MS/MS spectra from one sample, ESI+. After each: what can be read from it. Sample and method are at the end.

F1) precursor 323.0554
[118.042(35)  121.029(100)[C7H5O2+]  134.037(93)[C8H6O2+•]  145.029(32)  146.035(43)  147.045(54)  149.024(879)[C8H5O3+ (loss of C10H6O3)]  150.027(73)  161.024(142)[C9H5O3+ (loss of C9H6O3)]  162.030(43)  163.041(30)  178.027(187)[C9H6O4+•]  179.033(40)  267.065(54)  279.066(163)[C17H11O4+ (loss of CO2)]  304.088(29)  319.108(49)  323.056(999)[precursor]]
ID: Tentatively 7-hydroxy-6-(2-oxochromen-7-yl)oxychromen-2-one, O=c1ccc2ccc(Oc3cc4ccc(=O)oc4cc3O)cc2o1 or a related isomer (C18H10O6, [M+H]+). (p = 0.50). It comes off at 277 s.
Structure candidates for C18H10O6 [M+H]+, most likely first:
  Edgeworin, O=c1ccc2ccc(Oc3cc4ccc(O)cc4oc3=O)cc2o1 (15%)
  7-hydroxy-6-(2-oxochromen-7-yl)oxychromen-2-one, O=c1ccc2ccc(Oc3cc4ccc(=O)oc4cc3O)cc2o1 (7%)
  4-hydroxy-3-(2-oxochromen-3-yl)oxychromen-2-one, O=c1oc2ccccc2cc1Oc1c(O)c2ccccc2oc1=O (5%)
  8-hydroxy-7-(2-oxochromen-7-yl)oxychromen-2-one, O=c1ccc2ccc(Oc3ccc4ccc(=O)oc4c3O)cc2o1 (4%)
  O=c1ccc2ccc(Oc3c(O)ccc4ccc(=O)oc34)cc2o1 (in silico) (4%)
  not listed (65%)

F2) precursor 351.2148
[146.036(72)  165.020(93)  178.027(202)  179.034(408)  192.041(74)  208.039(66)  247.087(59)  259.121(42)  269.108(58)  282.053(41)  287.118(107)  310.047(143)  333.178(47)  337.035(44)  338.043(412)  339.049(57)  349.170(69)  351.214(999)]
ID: Unknown. It comes off at 281 s.

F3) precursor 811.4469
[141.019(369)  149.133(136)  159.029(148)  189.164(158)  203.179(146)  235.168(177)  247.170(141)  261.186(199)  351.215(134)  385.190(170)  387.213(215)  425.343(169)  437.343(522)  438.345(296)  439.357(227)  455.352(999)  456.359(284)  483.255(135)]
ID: Ion formula probably C42H67O15+. It comes off at 282 s.

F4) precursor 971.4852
[129.056(123)[C6H9O3+]  141.019(180)[C6H5O4+]  147.065(96)[C6H11O4+]  149.133(72)[C11H17+]  159.030(98)[C6H7O5+]  189.164(61)[C14H21+]  207.176(74)[C14H23O+]  215.182(59)  275.164(98)  411.292(142)[C27H39O3+]  433.311(107)[C30H41O2+]  439.320(200)  440.323(64)  451.322(760)[C30H43O3+]  452.326(212)  469.332(999)[C30H45O4+]  470.335(333)  627.352(86)]
ID: Tentatively CC1OC(OC2C(OC3C(OC4CCC5(C)C(CCC6(C)C5CC=C5C7CC(C)(C(=O)O)CC(=O)C7(C)CCC56C)C4(C)CO)OC(C(=O)O)C(O)C3O)OC(CO)C(O)C2O)C(O)C(O)C1O or a related isomer (C48H74O20, [M+H]+). (p = 0.52). It comes off at 288 s.

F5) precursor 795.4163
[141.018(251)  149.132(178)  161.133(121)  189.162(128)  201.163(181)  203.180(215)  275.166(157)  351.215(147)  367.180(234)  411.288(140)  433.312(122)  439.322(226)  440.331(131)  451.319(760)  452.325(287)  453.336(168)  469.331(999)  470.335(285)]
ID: Ion formula C41H63O15+; adduct and structure open. This ion alone may not settle the call. It comes off at 290 s.

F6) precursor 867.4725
[111.047(84)  129.056(184)[C6H9O3+]  141.019(138)[C6H5O4+]  159.029(110)  197.076(69)  203.181(130)[C15H23+]  219.177(77)  271.103(76)[C9H19O9+]  305.086(87)  347.154(81)  405.348(162)  406.354(124)  423.363(999)[C30H47O+]  424.365(327)  509.361(76)  527.368(87)  581.379(87)  864.416(77)]
ID: Ion formula probably C45H71O16+. (p = 0.54). It comes off at 306 s.

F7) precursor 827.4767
[137.062(88)  141.018(71)[C6H5O4+]  201.163(69)  203.181(59)[C15H23+]  209.082(55)[C11H13O4+]  245.196(56)  265.114(61)  287.238(53)[C20H31O+]  347.149(86)[C19H23O6+]  365.167(63)  421.350(170)[C30H45O+]  422.352(92)  425.183(999)[C21H29O9+]  426.188(191)  427.189(104)  439.356(169)  440.362(104)  471.382(51)]
ID: C43H71O15+; most likely C43H70O15 as [M+H]+. No structure assigned. A better scan would help confirm this. (p = 0.74). It comes off at 308 s.

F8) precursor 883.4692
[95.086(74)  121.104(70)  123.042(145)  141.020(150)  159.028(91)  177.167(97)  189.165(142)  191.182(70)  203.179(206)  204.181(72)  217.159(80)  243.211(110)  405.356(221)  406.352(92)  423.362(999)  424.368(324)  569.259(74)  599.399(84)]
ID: Ion formula probably C45H71O17+. It comes off at 314 s.

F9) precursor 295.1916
[81.070(97)[C6H9+]  91.055(51)[C7H7+]  93.072(88)  105.072(68)  107.086(51)[C8H11+ (loss of C9H16O4)]  109.065(146)[C7H9O+ (loss of C10H18O3)]  119.086(60)[C9H11+ (loss of C8H16O4)]  123.084(51)  125.061(90)[C7H9O2+ (loss of C10H18O2)]  133.102(94)[C10H13+ (loss of C7H14O4)]  137.060(999)[C8H9O2+ (loss of C9H18O2)]  138.062(109)  145.102(99)[C11H13+ (loss of C6H14O4)]  147.080(60)[C10H11O+ (loss of C7H16O3)]  147.117(85)[C11H15+ (loss of C6H12O4)]  149.096(51)[C10H13O+ (loss of C7H14O3)]  151.114(54)  161.097(155)[C11H13O+ (loss of C6H14O3)]]
ID: C17H27O4+; most likely C17H26O4 as [M+H]+. No structure assigned. (p = 0.82). It comes off at 315 s.

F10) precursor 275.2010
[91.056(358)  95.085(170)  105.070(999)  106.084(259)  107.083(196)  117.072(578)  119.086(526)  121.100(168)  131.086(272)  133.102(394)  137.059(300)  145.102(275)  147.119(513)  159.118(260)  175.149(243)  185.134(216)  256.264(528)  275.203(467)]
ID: Ion formula C18H27O2+; adduct and structure open. It comes off at 320 s.

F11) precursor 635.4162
[109.102(177)[C8H13+]  135.117(206)[C10H15+]  141.019(999)[C6H5O4+]  149.133(248)[C11H17+]  161.133(220)[C12H17+]  163.150(254)[C12H19+]  175.148(248)[C13H19+]  177.165(229)[C13H21+]  189.164(252)[C14H21+]  201.165(180)[C15H21+]  203.180(534)[C15H23+]  215.181(221)[C16H23+]  217.196(250)[C16H25+]  229.196(202)[C17H25+]  247.205(170)  423.362(792)  424.366(221)  441.373(387)[C30H49O2+ (loss of C6H10O7)]]
ID: C36H59O9+; most likely C36H58O9 as [M+H]+. No structure assigned. (p = 0.88). It comes off at 323 s.
Structure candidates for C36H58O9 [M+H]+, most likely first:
  soyasapogenol B 3-O-beta-glucuronide, CC1(C)CC(O)C2(C)CCC3(C)C(=CCC4C5(C)CCC(OC6OC(C(=O)O)C(O)C(O)C6O)C(C)(CO)C5CCC43C)C2C1 (17%)
  not listed (83%)

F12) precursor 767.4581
[141.019(355)[C6H5O4+]  159.030(121)[C6H7O5+]  163.150(141)[C12H19+]  177.164(161)[C13H21+]  189.165(131)[C14H21+]  201.165(120)[C15H21+]  203.180(258)[C15H23+]  215.180(145)[C16H23+]  217.196(214)[C16H25+]  219.174(145)  221.190(158)  247.206(158)[C17H27O+]  405.350(154)  423.363(999)[C30H47O+]  424.366(356)  441.373(858)  442.376(309)  599.396(124)[C36H55O7+ (loss of C5H12O6)]]
ID: [M+H]+ of C41H66O13; probably Soyasaponin IV, CC1(C)CC(O)C2(C)CCC3(C)C(=CCC4C5(C)CCC(OC6OC(C(=O)O)C(O)C(O)C6OC6OCC(O)C(O)C6O)C(C)(CO)C5CCC43C)C2C1 or a near isomer. (p = 0.85). It comes off at 323 s.
Structure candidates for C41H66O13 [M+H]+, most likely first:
  Soyasaponin IV, CC1(C)CC(O)C2(C)CCC3(C)C(=CCC4C5(C)CCC(OC6OC(C(=O)O)C(O)C(O)C6OC6OCC(O)C(O)C6O)C(C)(CO)C5CCC43C)C2C1 (31%)
  CC1(C)CC(O)C2(C)CCC3(C)C(=CCC4C5(C)CCC(OC6OC(C(=O)O)C(O)C(O)C6OC6OC(CO)C(O)C6O)C(C)(CO)C5CCC43C)C2C1 (5%)
  not listed (64%)

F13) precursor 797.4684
[141.019(414)[C6H5O4+]  145.051(100)[C6H9O4+]  159.029(142)[C6H7O5+]  163.149(107)[C12H19+]  177.164(124)[C13H21+]  189.164(124)[C14H21+]  203.180(293)[C15H23+]  215.180(110)[C16H23+]  217.196(195)[C16H25+]  221.191(153)[C15H25O+]  233.191(111)[C16H25O+]  247.207(147)[C17H27O+]  405.352(159)  423.363(999)[C30H47O+]  424.366(347)  441.373(778)[C30H49O2+]  442.376(258)  599.395(132)[C36H55O7+ (loss of C6H14O7)]]
ID: Tentatively Soyasaponin III, CC1(C)CC(O)C2(C)CCC3(C)C(=CCC4C5(C)CCC(OC6OC(C(=O)O)C(O)C(O)C6OC6OC(CO)C(O)C(O)C6O)C(C)(CO)C5CCC43C)C2C1 or a related isomer (C42H68O14, [M+H]+). (p = 0.69). It comes off at 324 s.
Structure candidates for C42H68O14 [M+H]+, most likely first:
  Soyasaponin III, CC1(C)CC(O)C2(C)CCC3(C)C(=CCC4C5(C)CCC(OC6OC(C(=O)O)C(O)C(O)C6OC6OC(CO)C(O)C(O)C6O)C(C)(CO)C5CCC43C)C2C1 (69%)
  CC1(C)CC2C3=CCC4C5(C)CCC(OC6OC(C(=O)O)C(O)C(O)C6OC6OC(CO)C(O)C(O)C6O)C(C)(CO)C5CCC4(C)C3(C)CCC2(C)CC1O (7%)
  not listed (24%)

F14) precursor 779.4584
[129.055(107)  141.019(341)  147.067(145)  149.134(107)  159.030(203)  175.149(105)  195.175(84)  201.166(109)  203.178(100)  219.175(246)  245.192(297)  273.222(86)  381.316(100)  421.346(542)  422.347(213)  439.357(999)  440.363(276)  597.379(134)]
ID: C42H67O13+; most likely C42H66O13 as [M+H]+. No structure assigned. It comes off at 328 s.

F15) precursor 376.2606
[125.072(24)[C6H9N2O+]  126.057(25)  191.121(12)  208.146(50)[C11H18N3O+ (loss of C10H16O2)]  209.129(185)[C11H17N2O2+ (loss of C10H17NO)]  210.130(19)  218.130(81)[C12H16N3O+ (loss of C9H18O2)]  219.113(35)[C12H15N2O2+ (loss of C9H19NO)]  274.195(18)  275.176(112)[C16H23N2O2+ (loss of C5H11NO)]  276.179(27)  292.203(324)[C16H26N3O2+ (loss of C5H8O)]  293.189(165)[C16H25N2O3+ (loss of C5H9N)]  294.194(21)  302.188(374)[C17H24N3O2+ (loss of C4H10O)]  303.191(55)  358.249(38)  376.260(999)[precursor]]
ID: Likely CC(C)(C)C(=O)Nc1cc(NC(=O)C(C)(C)C)cc(NC(=O)C(C)(C)C)c1 (C21H33N3O3, [M+H]+). (p = 0.71). It comes off at 331 s.
Structure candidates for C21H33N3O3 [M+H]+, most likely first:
  CC(C)(C)C(=O)Nc1cc(NC(=O)C(C)(C)C)cc(NC(=O)C(C)(C)C)c1 (71%)
  not listed (29%)

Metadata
Sample origin: Ceratotherium simum simum
Instrument: maXis
Study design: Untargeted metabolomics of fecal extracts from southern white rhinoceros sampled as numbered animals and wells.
Extract: methanol
Method: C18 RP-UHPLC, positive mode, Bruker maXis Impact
Material: feces
Title: SD Zoo - TheWilds - Maxis
Repository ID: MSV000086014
